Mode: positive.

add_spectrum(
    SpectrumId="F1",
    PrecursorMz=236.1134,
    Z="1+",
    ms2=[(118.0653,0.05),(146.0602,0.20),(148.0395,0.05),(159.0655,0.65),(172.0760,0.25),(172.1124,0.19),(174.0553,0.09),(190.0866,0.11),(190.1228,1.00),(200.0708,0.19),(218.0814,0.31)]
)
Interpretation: Ion formula probably C9H18NO6+. A better scan would help confirm this. Some main peaks are unassigned, so the spectrum may be mixed. RT = 278 s

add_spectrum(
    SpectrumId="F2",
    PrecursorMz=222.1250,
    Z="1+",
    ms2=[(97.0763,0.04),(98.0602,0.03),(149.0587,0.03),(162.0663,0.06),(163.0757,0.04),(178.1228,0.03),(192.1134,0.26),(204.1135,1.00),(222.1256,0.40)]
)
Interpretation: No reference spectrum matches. Tentative formulas, best first: C11H16N3O2+ (100% of fragment height). Top candidate: [M+H]+ of C11H15N3O2. Assuming C11H16N3O2+: fragments: 204.1135 C11H14N3O+, 192.1134 C10H14N3O+. Losses from the precursor: H2O to 204.1135, CH2O to 192.1134. RT = 280 s

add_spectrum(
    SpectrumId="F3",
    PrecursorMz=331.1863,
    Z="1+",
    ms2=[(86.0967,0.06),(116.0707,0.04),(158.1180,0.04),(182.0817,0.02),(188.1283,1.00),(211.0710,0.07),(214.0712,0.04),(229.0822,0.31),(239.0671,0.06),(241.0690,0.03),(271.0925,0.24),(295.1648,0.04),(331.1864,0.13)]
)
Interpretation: Ion formula probably C15H27N2O6+. A better scan would help confirm this. Confidence 0.59. RT = 279 s

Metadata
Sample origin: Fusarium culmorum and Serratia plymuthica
Acquired on: Q-Exactive
Study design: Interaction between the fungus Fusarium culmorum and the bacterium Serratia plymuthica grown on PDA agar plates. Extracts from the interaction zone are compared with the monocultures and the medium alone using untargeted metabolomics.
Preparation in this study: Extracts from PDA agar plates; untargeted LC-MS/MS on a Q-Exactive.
Sample metadata: treatment: co-culture interaction zone; medium: PDA agar
Dataset: Fusarium - Serratia Interaction
Repository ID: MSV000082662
